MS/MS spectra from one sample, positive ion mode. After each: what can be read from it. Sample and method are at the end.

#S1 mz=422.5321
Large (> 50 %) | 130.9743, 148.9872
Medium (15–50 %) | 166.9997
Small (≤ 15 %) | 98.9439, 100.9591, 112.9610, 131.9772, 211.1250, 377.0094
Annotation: Reads as inorganic or metal-containing ion. Retention 0.0 min.

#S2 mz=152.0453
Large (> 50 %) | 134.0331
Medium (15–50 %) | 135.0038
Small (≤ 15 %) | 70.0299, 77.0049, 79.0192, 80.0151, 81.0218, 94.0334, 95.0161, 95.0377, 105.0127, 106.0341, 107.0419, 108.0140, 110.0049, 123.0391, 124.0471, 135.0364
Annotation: Best ion formula, uncertain: C6H6N3O2+. This scan alone may not settle the call. Retention 0.3 min.

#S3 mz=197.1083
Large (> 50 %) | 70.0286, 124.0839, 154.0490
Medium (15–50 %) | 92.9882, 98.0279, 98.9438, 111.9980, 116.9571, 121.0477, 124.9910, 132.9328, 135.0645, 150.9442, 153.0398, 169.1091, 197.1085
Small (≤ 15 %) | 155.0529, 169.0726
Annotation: Formula: undetermined. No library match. Retention 0.5 min.

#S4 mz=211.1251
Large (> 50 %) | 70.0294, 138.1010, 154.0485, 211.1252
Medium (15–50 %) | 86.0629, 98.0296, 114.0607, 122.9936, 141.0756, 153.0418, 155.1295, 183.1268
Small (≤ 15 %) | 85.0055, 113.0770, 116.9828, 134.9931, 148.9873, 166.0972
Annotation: Formula: undetermined. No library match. Retention 0.6 min.

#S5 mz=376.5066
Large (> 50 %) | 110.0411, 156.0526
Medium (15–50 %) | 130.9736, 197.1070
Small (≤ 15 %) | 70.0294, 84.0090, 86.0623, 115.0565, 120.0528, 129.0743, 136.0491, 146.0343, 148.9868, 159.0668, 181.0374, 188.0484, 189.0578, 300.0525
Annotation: Reads as inorganic or metal-containing ion. This scan alone may not settle the call. Retention 0.7 min.

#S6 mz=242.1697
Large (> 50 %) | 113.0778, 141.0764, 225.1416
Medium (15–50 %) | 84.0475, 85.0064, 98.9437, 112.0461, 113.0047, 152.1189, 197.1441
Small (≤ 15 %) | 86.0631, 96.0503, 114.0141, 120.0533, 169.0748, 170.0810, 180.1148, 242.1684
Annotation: Precursor loses NH3 to 225.1416. Formula: undetermined. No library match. Retention 0.7 min.

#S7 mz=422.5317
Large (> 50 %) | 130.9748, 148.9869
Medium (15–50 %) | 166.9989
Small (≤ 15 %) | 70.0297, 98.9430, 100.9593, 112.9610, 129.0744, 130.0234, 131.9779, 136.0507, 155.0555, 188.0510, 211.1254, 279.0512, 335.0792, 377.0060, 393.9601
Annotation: Reads as inorganic or metal-containing ion. Retention 0.9 min.

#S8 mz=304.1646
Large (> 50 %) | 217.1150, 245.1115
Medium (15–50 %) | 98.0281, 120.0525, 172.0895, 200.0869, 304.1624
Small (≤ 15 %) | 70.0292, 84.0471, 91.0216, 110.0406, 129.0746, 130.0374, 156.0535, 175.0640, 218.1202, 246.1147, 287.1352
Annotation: Probably not a sample metabolite as such: magnesium adduct ion, MgC14H29O3Cl+. Retention 1.0 min.

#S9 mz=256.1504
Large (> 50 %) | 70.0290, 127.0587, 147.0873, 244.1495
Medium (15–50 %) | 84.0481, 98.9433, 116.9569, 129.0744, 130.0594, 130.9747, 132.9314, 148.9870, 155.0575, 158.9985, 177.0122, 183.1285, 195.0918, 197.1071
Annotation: Formula: undetermined. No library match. Retention 1.0 min.

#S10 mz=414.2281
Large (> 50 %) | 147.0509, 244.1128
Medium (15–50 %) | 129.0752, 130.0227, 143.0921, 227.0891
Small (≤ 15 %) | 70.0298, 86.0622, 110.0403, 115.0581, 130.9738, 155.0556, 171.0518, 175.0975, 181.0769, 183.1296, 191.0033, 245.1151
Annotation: Probably not a sample metabolite as such: magnesium adduct ion, MgC18H36N3O4S+. Retention 1.3 min.

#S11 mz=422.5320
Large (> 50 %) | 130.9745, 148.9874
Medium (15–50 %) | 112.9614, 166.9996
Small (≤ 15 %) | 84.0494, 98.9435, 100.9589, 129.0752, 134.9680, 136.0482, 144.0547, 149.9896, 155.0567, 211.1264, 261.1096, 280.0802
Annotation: Reads as inorganic or metal-containing ion. Retention 1.4 min.

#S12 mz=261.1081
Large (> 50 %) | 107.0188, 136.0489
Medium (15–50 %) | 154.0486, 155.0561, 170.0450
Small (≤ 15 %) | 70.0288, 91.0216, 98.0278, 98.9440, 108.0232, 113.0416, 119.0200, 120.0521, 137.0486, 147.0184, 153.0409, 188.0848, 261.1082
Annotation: Precursor loses C3H9NO2 to 170.0450. Small ions: 170.0450 C7H8NO4+, 70.0288 C3H4NO+. Formula: undetermined. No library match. Retention 1.4 min.

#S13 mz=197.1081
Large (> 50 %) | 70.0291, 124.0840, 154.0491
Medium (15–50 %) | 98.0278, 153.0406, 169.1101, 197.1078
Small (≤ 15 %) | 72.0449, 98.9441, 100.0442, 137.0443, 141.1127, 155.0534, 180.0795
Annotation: Formula: undetermined. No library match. Retention 1.6 min.

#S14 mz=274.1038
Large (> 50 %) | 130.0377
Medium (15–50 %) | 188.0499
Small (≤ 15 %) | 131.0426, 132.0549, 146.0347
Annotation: Ranked ion formulas (unconfirmed): C10H16N3O6+, score 0.08. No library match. Retention 1.7 min.

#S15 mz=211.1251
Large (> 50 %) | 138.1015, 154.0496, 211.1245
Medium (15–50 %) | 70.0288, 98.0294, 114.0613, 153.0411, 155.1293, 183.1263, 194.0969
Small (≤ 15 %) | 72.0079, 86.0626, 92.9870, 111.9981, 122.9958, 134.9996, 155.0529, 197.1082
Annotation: Formula: undetermined. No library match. Retention 1.8 min.

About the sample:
Species: Staphylococcus sp.
MS platform: impact HD
Extract: SPE HLB, 100% MeOH elution
Medium: TSB
Setting: human skin isolate
Material: culture extract of skin isolate
Dataset: Human Skin Microbiome Isolates
MassIVE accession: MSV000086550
